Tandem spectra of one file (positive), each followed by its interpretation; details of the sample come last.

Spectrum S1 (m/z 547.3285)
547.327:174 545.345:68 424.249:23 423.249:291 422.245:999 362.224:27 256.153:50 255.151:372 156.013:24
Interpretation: C32H43N4O4+; most likely C32H42N4O4 as [M+H]+. No structure assigned. Class: Tetrapyrroles and derivatives. Estimated probability 0.80. Observed at 5.1 min.
Annotated peaks: 255.151 C16H19N2O+; 422.245 C25H32N3O3+; 547.327 C32H43N4O4+ precursor

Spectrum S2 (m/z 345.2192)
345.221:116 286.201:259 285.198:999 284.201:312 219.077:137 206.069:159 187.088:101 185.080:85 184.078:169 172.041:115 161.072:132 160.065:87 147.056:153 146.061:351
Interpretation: C20H29N2O3+; most likely C20H28N2O3 as [M+H]+. No structure assigned. Estimated probability 0.84. Observed at 5.3 min.
Annotated peaks: 146.061 C9H8NO+; 147.056 C8H7N2O+; 161.072 C9H9N2O+; 172.041 C10H6NO2+; 184.078 C12H10NO+; 187.088 C11H11N2O+; 219.077 C11H11N2O3+; 284.201 C19H26NO+; 285.198 C18H25N2O+; 345.221 C20H29N2O3+ precursor

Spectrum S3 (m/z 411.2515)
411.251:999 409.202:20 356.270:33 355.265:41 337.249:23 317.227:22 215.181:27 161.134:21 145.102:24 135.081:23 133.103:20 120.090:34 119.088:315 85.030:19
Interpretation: Tentative composition C24H36NaO4+. This scan alone may not settle the call. Estimated probability 0.88. Observed at 5.7 min.
Annotated peaks: 85.030 C4H5O2+; 119.088 C9H11+; 133.103 C10H13+; 135.081 C9H11O+; 145.102 C11H13+; 161.134 C12H17+; 411.251 C24H36NaO4+ precursor

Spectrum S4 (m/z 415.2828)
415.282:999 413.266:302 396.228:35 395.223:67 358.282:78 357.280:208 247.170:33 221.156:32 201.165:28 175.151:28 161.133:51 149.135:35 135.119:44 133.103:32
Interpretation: Composition C24H40NaO4+; not identified further. Observed at 5.9 min.

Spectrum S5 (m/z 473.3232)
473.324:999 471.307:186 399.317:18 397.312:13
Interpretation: Tentative composition C27H46NaO5+. This scan alone may not settle the call. Observed at 6.0 min.

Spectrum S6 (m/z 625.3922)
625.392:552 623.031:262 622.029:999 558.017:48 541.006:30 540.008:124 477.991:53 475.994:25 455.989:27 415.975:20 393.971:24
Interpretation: Composition C32H58NaO10+; not identified further. Another ion of the same compound would help confirm this. Some main peaks are unassigned, so the spectrum may be mixed. Observed at 6.6 min.

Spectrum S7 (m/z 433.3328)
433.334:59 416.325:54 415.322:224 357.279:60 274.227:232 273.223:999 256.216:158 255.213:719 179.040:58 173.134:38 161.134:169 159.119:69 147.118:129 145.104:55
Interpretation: [M+H]+ of C27H44O4; a weak lead is Barbourgenin, CC1C2C(CC3C4CCC5CC(O)CCC5(C)C4CCC32C)OC12CCC(CO)CO2 or something close to it. Estimated probability 0.50. Observed at 6.9 min.
Annotated peaks: 145.104 C11H13+; 147.118 C11H15+; 159.119 C12H15+; 161.134 C12H17+; 255.213 C19H27+; 273.223 C19H29O+; 357.279 C24H37O2+; 415.322 C27H43O3+; 433.334 C27H45O4+ precursor

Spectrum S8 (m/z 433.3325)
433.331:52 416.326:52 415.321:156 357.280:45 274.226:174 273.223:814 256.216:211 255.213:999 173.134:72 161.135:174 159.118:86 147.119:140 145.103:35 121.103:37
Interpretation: [M+H]+ of C27H44O4; a weak lead is Barbourgenin, CC1C2C(CC3C4CCC5CC(O)CCC5(C)C4CCC32C)OC12CCC(CO)CO2 or something close to it. Estimated probability 0.50. Observed at 6.9 min.
Annotated peaks: 147.119 C11H15+; 159.118 C12H15+; 161.135 C12H17+; 173.134 C13H17+; 255.213 C19H27+; 273.223 C19H29O+; 357.280 C24H37O2+; 415.321 C27H43O3+; 433.331 C27H45O4+ precursor

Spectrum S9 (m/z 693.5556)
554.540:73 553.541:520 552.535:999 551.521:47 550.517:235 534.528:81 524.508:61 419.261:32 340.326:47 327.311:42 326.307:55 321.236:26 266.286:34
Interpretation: Likely the lipid PE-Cer 35:0;O3 (C37H77N2O7P, [M+H]+). Estimated probability 0.90. Observed at 7.3 min.
Annotated peaks: 326.307 C20H40NO2+; 340.326 C21H42NO2+; 524.508 C33H66NO3+; 534.528 C35H68NO2+

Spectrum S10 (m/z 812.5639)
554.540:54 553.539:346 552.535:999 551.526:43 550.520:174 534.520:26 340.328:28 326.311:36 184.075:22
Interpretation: C41H83NO12P+; most likely C41H82NO12P as [M+H]+. No structure assigned. Estimated probability 0.83. Observed at 8.0 min.

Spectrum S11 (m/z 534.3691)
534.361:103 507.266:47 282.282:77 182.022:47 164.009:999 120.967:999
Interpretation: C29H54NNaO4P+; most likely C29H54NO4P as [M+Na]+. No structure assigned. Observed at 8.1 min.

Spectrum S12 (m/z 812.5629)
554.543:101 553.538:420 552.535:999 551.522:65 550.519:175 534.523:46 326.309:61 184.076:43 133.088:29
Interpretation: C41H83NO12P+; most likely C41H82NO12P as [M+H]+. No structure assigned. Estimated probability 0.83. Observed at 8.5 min.
Annotated peaks: 326.309 C20H40NO2+

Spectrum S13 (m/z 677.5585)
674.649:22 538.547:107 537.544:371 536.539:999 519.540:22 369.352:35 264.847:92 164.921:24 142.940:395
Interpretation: Reads as inorganic or metal-containing ion. Estimated probability 0.80. Observed at 9.0 min.

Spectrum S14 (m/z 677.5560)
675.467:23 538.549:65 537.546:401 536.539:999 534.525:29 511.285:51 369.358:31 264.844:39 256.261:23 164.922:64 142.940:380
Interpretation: Reads as inorganic or metal-containing ion. Estimated probability 0.80. Observed at 9.1 min.

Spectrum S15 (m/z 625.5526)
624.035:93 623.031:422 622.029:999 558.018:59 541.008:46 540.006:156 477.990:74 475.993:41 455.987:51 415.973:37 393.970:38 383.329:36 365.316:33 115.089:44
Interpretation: Composition C37H73N2O5+; not identified further. Some main peaks are unassigned, so the spectrum may be mixed. Observed at 9.2 min.

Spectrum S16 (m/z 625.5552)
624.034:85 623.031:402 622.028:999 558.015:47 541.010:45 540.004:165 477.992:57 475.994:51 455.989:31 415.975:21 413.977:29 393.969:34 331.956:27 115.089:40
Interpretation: Composition C37H73N2O5+; not identified further. Some main peaks are unassigned, so the spectrum may be mixed. Observed at 9.2 min.

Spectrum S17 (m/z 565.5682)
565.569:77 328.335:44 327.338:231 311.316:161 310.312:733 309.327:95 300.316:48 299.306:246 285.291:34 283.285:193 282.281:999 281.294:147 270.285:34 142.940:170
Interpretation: Likely N-[2-(hexadecanoylamino)ethyl]octadecanamide, CCCCCCCCCCCCCCCCCC(=O)NCCNC(=O)CCCCCCCCCCCCCCC or a close isomer (C36H72N2O2, [M+H]+). Class: Fatty Acyls. Estimated probability 0.73. Observed at 9.4 min.
Possible structures for C36H72N2O2 [M+H]+ (probability): N-[2-(hexadecanoylamino)ethyl]octadecanamide, CCCCCCCCCCCCCCCCCC(=O)NCCNC(=O)CCCCCCCCCCCCCCC 0.73; none of these 0.27
Annotated peaks: 282.281 C18H36NO+; 299.306 C18H39N2O+; 309.327 C20H41N2+; 310.312 C20H40NO+; 327.338 C20H43N2O+; 565.569 C36H73N2O2+ precursor

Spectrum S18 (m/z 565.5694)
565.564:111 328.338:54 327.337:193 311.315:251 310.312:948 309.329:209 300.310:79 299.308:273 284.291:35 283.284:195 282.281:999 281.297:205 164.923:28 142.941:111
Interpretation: Likely N-[2-(hexadecanoylamino)ethyl]octadecanamide, CCCCCCCCCCCCCCCCCC(=O)NCCNC(=O)CCCCCCCCCCCCCCC or a close isomer (C36H72N2O2, [M+H]+). Class: Fatty Acyls. Estimated probability 0.73. Observed at 9.5 min.
Possible structures for C36H72N2O2 [M+H]+ (probability): N-[2-(hexadecanoylamino)ethyl]octadecanamide, CCCCCCCCCCCCCCCCCC(=O)NCCNC(=O)CCCCCCCCCCCCCCC 0.73; none of these 0.27
Annotated peaks: 281.297 C18H37N2+; 282.281 C18H36NO+; 299.308 C18H39N2O+; 309.329 C20H41N2+; 310.312 C20H40NO+; 327.337 C20H43N2O+

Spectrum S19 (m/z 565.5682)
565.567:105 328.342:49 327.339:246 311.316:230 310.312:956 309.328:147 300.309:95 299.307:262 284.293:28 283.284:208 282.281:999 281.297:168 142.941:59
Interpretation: Likely N-[2-(hexadecanoylamino)ethyl]octadecanamide, CCCCCCCCCCCCCCCCCC(=O)NCCNC(=O)CCCCCCCCCCCCCCC or a close isomer (C36H72N2O2, [M+H]+). Class: Fatty Acyls. Estimated probability 0.73. Observed at 9.5 min.
Possible structures for C36H72N2O2 [M+H]+ (probability): N-[2-(hexadecanoylamino)ethyl]octadecanamide, CCCCCCCCCCCCCCCCCC(=O)NCCNC(=O)CCCCCCCCCCCCCCC 0.73; none of these 0.27
Annotated peaks: 281.297 C18H37N2+; 282.281 C18H36NO+; 299.307 C18H39N2O+; 309.328 C20H41N2+; 310.312 C20H40NO+; 327.339 C20H43N2O+; 565.567 C36H73N2O2+ precursor

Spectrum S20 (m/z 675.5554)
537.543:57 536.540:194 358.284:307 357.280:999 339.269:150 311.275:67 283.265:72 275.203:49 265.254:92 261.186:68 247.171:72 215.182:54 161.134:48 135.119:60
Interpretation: C42H75O6+; most likely C42H74O6 as [M+H]+. No structure assigned. Class: Steroids and steroid derivatives. Estimated probability 0.88. Observed at 9.6 min.
Possible structures for C42H74O6 [M+H]+ (probability): CCCCCCC(O)CCCCCCCCCCC(=O)OC1CCC2(C)C(CCC3C2CC(O)C2(C)C(C(C)CCC(=O)O)CCC32)C1 (in silico) 0.08; CCCCCCC(O)CCCCCCCCCCC(=O)OC1CCC2(C)C(C1)CC(O)C1C2CCC2(C)C(C(C)CCC(=O)O)CCC12 (in silico) 0.06; none of these 0.86
Annotated peaks: 135.119 C10H15+; 161.134 C12H17+; 215.182 C16H23+; 247.171 C16H23O2+; 261.186 C17H25O2+; 265.254 C18H33O+; 275.203 C18H27O2+; 283.265 C18H35O2+; 311.275 C23H35+; 339.269 C24H35O+; 357.280 C24H37O2+

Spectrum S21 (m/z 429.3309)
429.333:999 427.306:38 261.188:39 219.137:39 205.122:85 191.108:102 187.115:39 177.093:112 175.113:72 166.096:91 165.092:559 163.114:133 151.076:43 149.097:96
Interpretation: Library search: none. Candidate ion formulas, none certain: C23H45N2O5+ 0.12. Observed at 9.7 min.

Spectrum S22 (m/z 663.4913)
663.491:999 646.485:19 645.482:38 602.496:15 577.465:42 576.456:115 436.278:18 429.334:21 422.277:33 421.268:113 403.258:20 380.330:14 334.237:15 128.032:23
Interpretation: [M+Na]+ of C36H68N2O7; a weak lead is Topostin D (D640), CCCCCCCCCCCCCC(CC(=O)NCC(=O)NC(CO)C(=O)O)OC(=O)CCCCCCCCCCCC(C)C or something close to it. Class: Carboxylic acids and derivatives. This scan alone may not settle the call. Estimated probability 0.50. Observed at 9.8 min.
Possible structures for C36H68N2O7 [M+Na]+ (probability): CC(C)CCCCCCCCCCCC(=O)OC(CCCCCCCCCCC(C)C)CC(=O)NCC(=O)NC(CO)C(=O)O 0.28; NAGlySer 15:0/16:0, CCCCCCCCCCCCCCC(=O)OC(CCCCCCCC)CCCCCCC(=O)NCC(=O)NC(CO)C(=O)O 0.13; Topostin D (D640), CCCCCCCCCCCCCC(CC(=O)NCC(=O)NC(CO)C(=O)O)OC(=O)CCCCCCCCCCCC(C)C 0.10; none of these 0.49
Annotated peaks: 128.032 C3H7NNaO3+; 334.237 C18H33NNaO3+; 380.330 C25H43NNa+; 421.268 C21H38N2NaO5+; 645.482 C36H66N2NaO6+; 663.491 C36H68N2NaO7+ precursor

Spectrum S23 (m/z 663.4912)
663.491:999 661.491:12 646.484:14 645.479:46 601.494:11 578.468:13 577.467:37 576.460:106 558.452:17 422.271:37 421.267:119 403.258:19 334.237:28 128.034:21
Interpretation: Composition C36H68N2NaO7+; not identified further. Class: Carboxylic acids and derivatives. Estimated probability 0.99. Observed at 9.8 min.
Annotated peaks: 128.034 C3H7NNaO3+; 334.237 C18H33NNaO3+; 577.467 C34H61N2O5+; 601.494 C35H66N2NaO4+; 663.491 C36H68N2NaO7+ precursor

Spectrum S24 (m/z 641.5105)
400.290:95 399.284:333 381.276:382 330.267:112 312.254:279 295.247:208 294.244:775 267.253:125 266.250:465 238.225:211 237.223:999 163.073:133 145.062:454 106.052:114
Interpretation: C36H69N2O7+; most likely C36H68N2O7 as [M+H]+. No structure assigned. Estimated probability 0.99. Observed at 9.8 min.
Possible structures for C36H68N2O7 [M+H]+ (probability): Topostin D (D640), CCCCCCCCCCCCCC(CC(=O)NCC(=O)NC(CO)C(=O)O)OC(=O)CCCCCCCCCCCC(C)C 0.21; CC(C)CCCCCCCCCCCC(=O)OC(CCCCCCCCCCC(C)C)CC(=O)NCC(=O)NC(CO)C(=O)O 0.20; NAGlySer 15:0/16:0, CCCCCCCCCCCCCCC(=O)OC(CCCCCCCC)CCCCCCC(=O)NCC(=O)NC(CO)C(=O)O 0.13; none of these 0.46
Annotated peaks: 106.052 C3H8NO3+; 145.062 C5H9N2O3+; 163.073 C5H11N2O4+; 237.223 C16H29O+; 266.250 C17H32NO+; 294.244 C18H32NO2+; 312.254 C18H34NO3+; 330.267 C18H36NO4+

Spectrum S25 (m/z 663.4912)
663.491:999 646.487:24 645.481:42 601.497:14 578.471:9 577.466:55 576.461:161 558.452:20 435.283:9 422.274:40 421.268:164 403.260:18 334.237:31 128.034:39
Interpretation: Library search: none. Candidate ion formulas, none certain: C37H67N4O4S+ 0.10. Precursor loses H2O to 645.481. Observed at 9.9 min.

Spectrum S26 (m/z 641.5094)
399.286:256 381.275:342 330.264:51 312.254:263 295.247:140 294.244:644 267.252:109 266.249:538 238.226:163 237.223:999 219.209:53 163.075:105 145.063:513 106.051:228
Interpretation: C36H69N2O7+; most likely C36H68N2O7 as [M+H]+. No structure assigned. Class: Carboxylic acids and derivatives. Estimated probability 1.00. Observed at 9.9 min.
Possible structures for C36H68N2O7 [M+H]+ (probability): Topostin D (D640), CCCCCCCCCCCCCC(CC(=O)NCC(=O)NC(CO)C(=O)O)OC(=O)CCCCCCCCCCCC(C)C 0.21; CC(C)CCCCCCCCCCCC(=O)OC(CCCCCCCCCCC(C)C)CC(=O)NCC(=O)NC(CO)C(=O)O 0.20; NAGlySer 15:0/16:0, CCCCCCCCCCCCCCC(=O)OC(CCCCCCCC)CCCCCCC(=O)NCC(=O)NC(CO)C(=O)O 0.13; none of these 0.46
Annotated peaks: 106.051 C3H8NO3+; 145.063 C5H9N2O3+; 219.209 C11H27N2O2+; 237.223 C16H29O+; 266.249 C17H32NO+; 294.244 C18H32NO2+; 312.254 C18H34NO3+; 399.286 C21H39N2O5+

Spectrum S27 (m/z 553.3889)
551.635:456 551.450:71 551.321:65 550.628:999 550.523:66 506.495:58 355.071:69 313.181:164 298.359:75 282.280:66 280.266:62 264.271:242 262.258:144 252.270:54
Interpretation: Tentative composition C30H58NaO5S+. This scan alone may not settle the call. Some main peaks are unassigned, so the spectrum may be mixed. Observed at 9.9 min.

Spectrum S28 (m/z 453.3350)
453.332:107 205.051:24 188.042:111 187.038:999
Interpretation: Tentative composition C28H46NaO3+. Estimated probability 0.58. Observed at 9.9 min.
Possible structures for C28H46O3 [M+Na]+ (probability): Cc1c(O)cc2c(c1C=O)OC(C)(CCCC(C)CCCC(C)CCCC(C)C)CC2 0.11; Cc1cc(O)c(C=O)c2c1OC(C)(CCCC(C)CCCC(C)CCCC(C)C)CC2 0.10; CC(=O)c1c(O)ccc2c1OC(C)(CCCC(C)CCCC(C)CCCC(C)C)CC2 0.06; CC(=O)c1cc2c(cc1O)OC(C)(CCCC(C)CCCC(C)CCCC(C)C)CC2 0.04; none of these 0.69
Annotated peaks: 187.038 C9H8NaO3+

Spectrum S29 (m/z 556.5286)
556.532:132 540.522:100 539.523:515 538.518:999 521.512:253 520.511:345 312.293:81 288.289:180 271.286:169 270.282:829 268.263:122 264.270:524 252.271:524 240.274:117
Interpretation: Composition C34H70NO4+; not identified further. This scan alone may not settle the call. Observed at 9.9 min.

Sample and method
Organism or sample type: Homo sapiens
Mass spectrometer: maXis
Study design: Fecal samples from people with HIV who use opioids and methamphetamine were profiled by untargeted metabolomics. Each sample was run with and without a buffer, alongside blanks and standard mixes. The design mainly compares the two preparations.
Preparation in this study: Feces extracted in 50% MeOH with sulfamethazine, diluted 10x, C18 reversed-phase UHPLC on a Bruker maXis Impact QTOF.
Material: feces
Clinical group: HIV infection with opioid and methamphetamine addiction
Method: C18 RP-UHPLC, Bruker maXis Impact
Extract: 50% methanol
Treatment: no buffer
Dataset: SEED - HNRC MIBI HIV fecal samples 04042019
